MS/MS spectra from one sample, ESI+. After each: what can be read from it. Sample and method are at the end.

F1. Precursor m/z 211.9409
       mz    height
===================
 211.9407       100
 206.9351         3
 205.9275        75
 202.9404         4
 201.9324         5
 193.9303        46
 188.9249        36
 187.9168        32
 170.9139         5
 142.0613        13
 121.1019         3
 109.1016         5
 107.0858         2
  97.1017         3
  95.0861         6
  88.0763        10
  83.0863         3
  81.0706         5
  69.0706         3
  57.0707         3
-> Losses from the precursor: H2O to 193.9303. No confident formula. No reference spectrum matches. It comes off at 1.1 min.

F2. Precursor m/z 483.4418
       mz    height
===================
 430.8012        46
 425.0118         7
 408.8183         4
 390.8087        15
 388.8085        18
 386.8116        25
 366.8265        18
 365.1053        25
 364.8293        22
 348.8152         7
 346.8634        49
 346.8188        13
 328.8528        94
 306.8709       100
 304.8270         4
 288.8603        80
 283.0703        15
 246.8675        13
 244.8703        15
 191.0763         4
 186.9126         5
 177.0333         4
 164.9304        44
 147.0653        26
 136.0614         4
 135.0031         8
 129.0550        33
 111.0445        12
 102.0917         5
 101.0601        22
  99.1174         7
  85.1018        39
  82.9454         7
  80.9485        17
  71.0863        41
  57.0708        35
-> Ion formula probably C30H59O4+. This scan alone may not settle the call. Much of the strong signal is not assigned to this ion. It comes off at 1.1 min.

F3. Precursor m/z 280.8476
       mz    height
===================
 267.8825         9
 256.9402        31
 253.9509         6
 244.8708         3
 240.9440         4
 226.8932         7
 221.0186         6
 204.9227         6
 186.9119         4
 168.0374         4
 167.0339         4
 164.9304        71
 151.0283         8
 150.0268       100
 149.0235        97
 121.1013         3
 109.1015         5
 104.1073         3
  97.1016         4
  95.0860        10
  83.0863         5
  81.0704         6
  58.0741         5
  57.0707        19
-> Low-mass fragments fit 57.0707 C4H9+. No confident formula. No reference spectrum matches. It comes off at 1.1 min.

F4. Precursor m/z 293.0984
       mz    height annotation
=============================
 268.8911        29
 226.8939         5
 164.9305         7
 161.0644         5
 160.0606       100 C6H10NO4+
 132.0657        52 C5H10NO3+
 114.0553         5 C5H8NO2+
  88.0400         4
-> [M+H]+ of C10H16N2O8; best candidate, uncertain: EDTA, O=C(O)CN(CCN(CC(=O)O)CC(=O)O)CC(=O)O. Likely class: Carboxylic acids and derivatives. It comes off at 1.1 min.
Candidates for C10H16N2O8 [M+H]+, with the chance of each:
- EDTA, O=C(O)CN(CCN(CC(=O)O)CC(=O)O)CC(=O)O: 57%
- CN(CCN(C)C(C(=O)O)C(=O)O)C(C(=O)O)C(=O)O: 7%
- O=CC(O)N(CCN(CC(=O)O)CC(=O)O)CC(=O)O: 6%
- C=COON(CCN(CC(=O)O)CC(=O)O)OOC=C: 5%
- O=COCN(CCN(COC=O)CC(=O)O)CC(=O)O: 4%
- none of these: 21%

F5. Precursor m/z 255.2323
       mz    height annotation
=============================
 255.2326        23 precursor
 236.9409        13
 233.9223        30
 231.9272        20
 230.9284        39
 219.2110        21 C16H27+ loss of 2 H2O
 215.9119        16
 204.9697        14
 195.1380        13
 163.1489        24
 149.1327        40
 139.1118        15 C9H15O+
 135.1172        49 C10H15+
 125.0964        24 C8H13O+
 123.1172        32  C9H15+
 121.1013        38  C9H13+
 111.1172        30  C8H15+
 111.0809        15 C7H11O+
 109.1016        54  C8H13+
 107.0859        31  C8H11+
  99.0810        16 C6H11O+
  98.9847       100
  97.1018        77  C7H13+
  97.0653        28  C6H9O+
  95.0861        75  C7H11+
  93.0706        24   C7H9+
  85.1018        27  C6H13+
  83.0862        85  C6H11+
  81.0706        64   C6H9+
  80.9484        33
  71.0863        51  C5H11+
  71.0499        16  C4H7O+
  69.0706        65   C5H9+
  67.0551        16   C5H7+
  57.0708        69   C4H9+
  55.0551        19   C4H7+
-> The ion is C16H31O2+. Possibly formed in the source. It comes off at 1.2 min.

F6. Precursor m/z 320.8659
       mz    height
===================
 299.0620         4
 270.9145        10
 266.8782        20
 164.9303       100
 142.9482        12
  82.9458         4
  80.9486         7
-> Likely inorganic or metal-containing ion. It comes off at 1.1 min.

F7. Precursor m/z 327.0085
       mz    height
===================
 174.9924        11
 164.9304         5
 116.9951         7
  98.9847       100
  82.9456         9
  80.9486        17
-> The ion is C9H19Cl3O4P+. It comes off at 1.1 min.

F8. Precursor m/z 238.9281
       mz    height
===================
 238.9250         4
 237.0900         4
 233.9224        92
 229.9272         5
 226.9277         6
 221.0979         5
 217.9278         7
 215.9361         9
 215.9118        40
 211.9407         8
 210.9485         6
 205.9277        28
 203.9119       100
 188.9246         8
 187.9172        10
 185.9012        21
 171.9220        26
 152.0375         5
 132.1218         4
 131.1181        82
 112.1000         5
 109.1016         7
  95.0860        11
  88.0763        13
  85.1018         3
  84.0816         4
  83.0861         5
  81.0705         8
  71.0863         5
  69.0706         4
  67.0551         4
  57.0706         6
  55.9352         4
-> No confident formula. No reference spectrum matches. It comes off at 1.1 min.

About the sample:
Sample origin: Mus musculus
Acquired on: Q Exactive Plus
This injection: material: cells; treatment: acetamiprid; strain: Neuro-2a
Title: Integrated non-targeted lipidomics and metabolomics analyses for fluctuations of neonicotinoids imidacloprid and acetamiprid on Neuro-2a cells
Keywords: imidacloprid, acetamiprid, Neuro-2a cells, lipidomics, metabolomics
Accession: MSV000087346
